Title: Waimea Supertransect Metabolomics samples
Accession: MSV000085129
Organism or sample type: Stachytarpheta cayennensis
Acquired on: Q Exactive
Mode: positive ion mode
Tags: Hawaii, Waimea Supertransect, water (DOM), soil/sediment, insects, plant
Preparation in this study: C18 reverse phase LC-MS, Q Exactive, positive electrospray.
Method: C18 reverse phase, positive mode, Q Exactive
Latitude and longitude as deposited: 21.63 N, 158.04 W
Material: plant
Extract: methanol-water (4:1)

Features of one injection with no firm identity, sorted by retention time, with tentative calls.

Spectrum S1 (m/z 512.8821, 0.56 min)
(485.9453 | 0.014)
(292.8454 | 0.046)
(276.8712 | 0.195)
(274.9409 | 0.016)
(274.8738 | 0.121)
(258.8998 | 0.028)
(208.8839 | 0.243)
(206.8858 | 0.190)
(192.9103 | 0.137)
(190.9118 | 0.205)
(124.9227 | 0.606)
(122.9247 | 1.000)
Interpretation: Likely inorganic or metal-containing ion.

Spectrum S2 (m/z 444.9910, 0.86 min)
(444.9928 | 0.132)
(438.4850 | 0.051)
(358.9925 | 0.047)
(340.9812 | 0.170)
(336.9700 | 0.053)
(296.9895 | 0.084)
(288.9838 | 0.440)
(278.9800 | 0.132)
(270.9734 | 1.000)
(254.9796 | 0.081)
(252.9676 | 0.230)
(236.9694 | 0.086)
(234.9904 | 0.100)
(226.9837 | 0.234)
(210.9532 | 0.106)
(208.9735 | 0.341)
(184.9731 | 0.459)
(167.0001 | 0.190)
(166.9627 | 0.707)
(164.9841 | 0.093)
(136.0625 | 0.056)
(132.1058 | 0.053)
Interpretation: Likely inorganic or metal-containing ion.

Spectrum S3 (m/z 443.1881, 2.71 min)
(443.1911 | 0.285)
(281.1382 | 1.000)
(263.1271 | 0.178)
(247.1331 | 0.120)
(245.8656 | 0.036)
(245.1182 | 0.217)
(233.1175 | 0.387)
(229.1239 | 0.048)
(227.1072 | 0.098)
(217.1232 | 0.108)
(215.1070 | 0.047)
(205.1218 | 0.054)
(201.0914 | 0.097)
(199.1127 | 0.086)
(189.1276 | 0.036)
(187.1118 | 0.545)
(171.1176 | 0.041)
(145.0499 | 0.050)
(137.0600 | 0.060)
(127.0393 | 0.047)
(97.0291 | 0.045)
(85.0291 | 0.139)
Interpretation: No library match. Formula: undetermined. Low-mass fragments fit 145.0499 C6H9O4+, 137.0600 C8H9O2+.

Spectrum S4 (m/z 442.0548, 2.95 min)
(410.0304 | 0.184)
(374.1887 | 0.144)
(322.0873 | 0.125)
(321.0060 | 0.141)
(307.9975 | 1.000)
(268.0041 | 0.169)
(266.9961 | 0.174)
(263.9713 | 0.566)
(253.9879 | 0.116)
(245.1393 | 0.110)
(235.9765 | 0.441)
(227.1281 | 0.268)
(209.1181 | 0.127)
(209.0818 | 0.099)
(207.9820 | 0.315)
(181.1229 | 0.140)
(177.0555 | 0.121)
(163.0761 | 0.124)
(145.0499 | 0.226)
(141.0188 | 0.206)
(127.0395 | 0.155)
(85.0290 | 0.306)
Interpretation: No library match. Formula: undetermined. Mass differences fit CH4O to 410.0304. Low-mass fragments fit 145.0499 C6H9O4+, 141.0188 C6H5O4+, 127.0395 C6H7O3+, 85.0290 C4H5O2+.

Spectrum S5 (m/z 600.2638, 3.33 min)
(385.1647 | 0.281)
(353.1393 | 0.091)
(343.1177 | 0.090)
(293.1160 | 0.053)
(249.1120 | 1.000) = C14H17O4+
(231.1016 | 0.360) = C14H15O3+
(221.1175 | 0.065) = C13H17O3+
(219.1016 | 0.436) = C13H15O3+
(209.0815 | 0.065) = C11H13O4+
(204.0782 | 0.199) = C12H12O3+•
(189.0914 | 0.078) = C12H13O2+
(187.0752 | 0.519) = C12H11O2+
(167.0704 | 0.875) = C9H11O3+
(159.0802 | 0.142) = C11H11O+
(137.1326 | 0.061) = C10H17+
(131.0858 | 0.052) = C10H11+
(127.0389 | 0.064) = C6H7O3+
(107.0497 | 0.127) = C7H7O+
(105.0186 | 0.095) = C3H5O4+
(95.0860 | 0.060) = C7H11+
(85.0290 | 0.111) = C4H5O2+
(81.0706 | 0.134) = C6H9+
Interpretation: C28H42NO13+; most likely C28H38O13 as [M+NH4]+. No structure assigned.

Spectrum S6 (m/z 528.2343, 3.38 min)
(325.0896 | 0.083)
(295.1173 | 0.155)
(263.1283 | 0.133) = C15H19O4+
(231.0505 | 0.215) = C9H11O7+
(213.0393 | 0.108) = C9H9O6+
(209.1175 | 0.104) = C12H17O3+
(191.0703 | 0.090) = C11H11O3+
(181.0495 | 1.000) = C9H9O4+
(159.0292 | 0.143) = C6H7O5+
(147.0441 | 0.143) = C9H7O2+
(145.0492 | 0.311) = C6H9O4+
(140.0683 | 0.099)
(127.0392 | 0.923) = C6H7O3+
(109.0288 | 0.386) = C6H5O2+
(105.0186 | 0.979) = C3H5O4+
(99.0446 | 0.085) = C5H7O2+
(97.0289 | 0.511) = C5H5O2+
(95.0861 | 0.194) = C7H11+
(87.0082 | 0.340) = C3H3O3+
(85.0290 | 0.810) = C4H5O2+
(81.0704 | 0.093) = C6H9+
(81.0341 | 0.173) = C5H5O+
Interpretation: Ion formula probably C27H34N3O8+.

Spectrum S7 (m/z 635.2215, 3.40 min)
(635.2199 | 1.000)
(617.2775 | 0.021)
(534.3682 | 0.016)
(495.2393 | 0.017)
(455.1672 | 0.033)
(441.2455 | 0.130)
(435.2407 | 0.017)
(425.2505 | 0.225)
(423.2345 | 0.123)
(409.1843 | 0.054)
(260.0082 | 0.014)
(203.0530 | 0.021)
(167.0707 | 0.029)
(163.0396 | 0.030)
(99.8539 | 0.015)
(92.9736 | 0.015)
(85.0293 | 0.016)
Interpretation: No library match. Candidate ion formulas, none certain: C28H40KN2O12+ (score 0.09, explains 79%). Low-mass fragments fit 167.0707 C9H11O3+.

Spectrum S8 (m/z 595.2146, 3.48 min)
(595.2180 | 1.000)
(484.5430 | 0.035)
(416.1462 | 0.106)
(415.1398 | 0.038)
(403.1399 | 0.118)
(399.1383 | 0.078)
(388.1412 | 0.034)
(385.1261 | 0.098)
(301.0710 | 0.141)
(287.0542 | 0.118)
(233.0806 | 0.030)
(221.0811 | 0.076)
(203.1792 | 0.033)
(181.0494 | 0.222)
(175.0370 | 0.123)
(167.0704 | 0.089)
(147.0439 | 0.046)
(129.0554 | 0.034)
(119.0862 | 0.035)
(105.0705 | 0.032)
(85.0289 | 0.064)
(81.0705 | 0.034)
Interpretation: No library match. Formula: undetermined. Low-mass fragments fit 129.0554 C6H9O3+, 119.0862 C9H11+, 105.0705 C8H9+, 85.0289 C4H5O2+, 81.0705 C6H9+.

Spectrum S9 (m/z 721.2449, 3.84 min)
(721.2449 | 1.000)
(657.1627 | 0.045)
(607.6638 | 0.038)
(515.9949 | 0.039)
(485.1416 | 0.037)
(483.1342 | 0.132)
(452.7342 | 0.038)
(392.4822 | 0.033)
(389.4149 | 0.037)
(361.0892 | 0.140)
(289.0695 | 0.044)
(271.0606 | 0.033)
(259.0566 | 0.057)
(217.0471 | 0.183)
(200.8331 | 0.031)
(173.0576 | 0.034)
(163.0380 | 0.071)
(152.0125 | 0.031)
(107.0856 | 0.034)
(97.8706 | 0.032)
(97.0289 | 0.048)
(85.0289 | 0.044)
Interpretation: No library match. Formula: undetermined. Low-mass fragments fit 107.0856 C8H11+, 97.0289 C5H5O2+, 85.0289 C4H5O2+.

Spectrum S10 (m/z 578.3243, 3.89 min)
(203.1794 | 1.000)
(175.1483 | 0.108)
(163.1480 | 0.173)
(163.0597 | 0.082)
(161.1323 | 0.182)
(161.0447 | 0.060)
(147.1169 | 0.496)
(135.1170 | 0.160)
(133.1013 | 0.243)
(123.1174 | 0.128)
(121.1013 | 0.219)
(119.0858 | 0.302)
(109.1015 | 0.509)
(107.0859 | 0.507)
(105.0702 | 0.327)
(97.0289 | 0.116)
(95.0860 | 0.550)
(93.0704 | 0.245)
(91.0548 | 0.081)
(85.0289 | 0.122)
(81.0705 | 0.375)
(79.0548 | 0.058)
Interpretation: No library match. Candidate ion formulas, none certain: C31H49NO7P+ (score 0.63, explains 93%). Top candidate: [M+H]+ of C31H48NO7P. If C31H49NO7P+: fragment formulas: 203.1794 C15H23+, 175.1483 C13H19+, 163.1480 C12H19+, 161.1323 C12H17+, 147.1169 C11H15+, 135.1170 C10H15+, 133.1013 C10H13+, 123.1174 C9H15+, 121.1013 C9H13+, 119.0858 C9H11+, 109.1015 C8H13+, 107.0859 C8H11+, 105.0702 C8H9+, 97.0289 C5H5O2+, 95.0860 C7H11+, 93.0704 C7H9+, 91.0548 C7H7+, 85.0289 C4H5O2+, 81.0705 C6H9+, 79.0548 C6H7+.

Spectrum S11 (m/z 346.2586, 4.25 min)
(275.2005 | 0.994) = C18H27O2+ (loss of H9NO3)
(244.9966 | 0.336)
(213.1480 | 0.274) = C12H21O3+
(201.0068 | 0.264)
(195.1379 | 0.809)
(191.0224 | 0.243)
(173.1172 | 0.879) = C9H17O3+
(173.0120 | 1.000)
(159.1167 | 0.254) = C12H15+
(158.9966 | 0.600)
(155.1067 | 0.706) = C9H15O2+
(149.1324 | 0.340) = C11H17+
(133.1011 | 0.357) = C10H13+
(121.1012 | 0.309) = C9H13+
(119.0856 | 0.331) = C9H11+
(112.9916 | 0.262)
(109.1015 | 0.526) = C8H13+
(107.0859 | 0.484) = C8H11+
(98.9758 | 0.452)
(95.0860 | 0.466) = C7H11+
(93.0705 | 0.282) = C7H9+
(81.0705 | 0.617) = C6H9+
Interpretation: C18H36NO5+; most likely C18H32O5 as [M+NH4]+. No structure assigned.

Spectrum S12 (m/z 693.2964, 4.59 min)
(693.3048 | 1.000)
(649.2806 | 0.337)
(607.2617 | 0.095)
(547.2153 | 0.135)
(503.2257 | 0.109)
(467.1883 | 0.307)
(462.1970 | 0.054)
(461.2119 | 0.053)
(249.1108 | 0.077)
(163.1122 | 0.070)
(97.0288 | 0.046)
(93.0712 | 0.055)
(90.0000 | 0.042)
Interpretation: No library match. Formula: undetermined. Low-mass fragments fit 163.1122 C11H15O+, 97.0288 C5H5O2+.

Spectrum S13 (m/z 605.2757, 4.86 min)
(605.2767 | 0.192) = precursor
(525.3184 | 1.000) = C30H46NaO6+ (loss of SO3)
(507.3084 | 0.103) = C30H44NaO5+ (loss of H2O4S)
(481.3340 | 0.045)
(474.3267 | 0.038)
(458.9916 | 0.039)
(328.9402 | 0.039)
(143.9182 | 0.039)
Interpretation: Ion formula probably C30H46NaO9S+.

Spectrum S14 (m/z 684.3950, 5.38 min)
(487.3052 | 1.000) = C29H43O6+
(469.2953 | 0.050)
(281.1744 | 0.588) = C16H25O4+
(207.1381 | 0.284) = C13H19O2+
(189.1280 | 0.179) = C13H17O+
(171.1168 | 0.367) = C13H15+
(161.1326 | 0.133) = C12H17+
(161.0963 | 0.052) = C11H13O+
(147.1167 | 0.415) = C11H15+
(145.1015 | 0.085) = C11H13+
(143.0859 | 0.066) = C11H11+
(133.1012 | 0.077) = C10H13+
(129.0699 | 0.120) = C10H9+
(119.0860 | 0.114) = C9H11+
(107.0859 | 0.099) = C8H11+
(105.0703 | 0.157) = C8H9+
(95.0860 | 0.080) = C7H11+
(95.0497 | 0.083) = C6H7O+
(93.0705 | 0.365) = C7H9+
(91.0547 | 0.204) = C7H7+
(81.0705 | 0.104) = C6H9+
(79.0549 | 0.271) = C6H7+
Interpretation: C35H58NO12+; most likely C35H54O12 as [M+NH4]+. No structure assigned.

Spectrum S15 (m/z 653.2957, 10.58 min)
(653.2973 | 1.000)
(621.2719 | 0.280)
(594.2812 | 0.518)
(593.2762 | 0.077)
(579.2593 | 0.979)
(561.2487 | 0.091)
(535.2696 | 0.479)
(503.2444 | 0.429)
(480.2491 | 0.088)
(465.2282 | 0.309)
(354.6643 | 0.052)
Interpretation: C37H41N4O7+; most likely C37H40N4O7 as [M+H]+. No structure assigned.
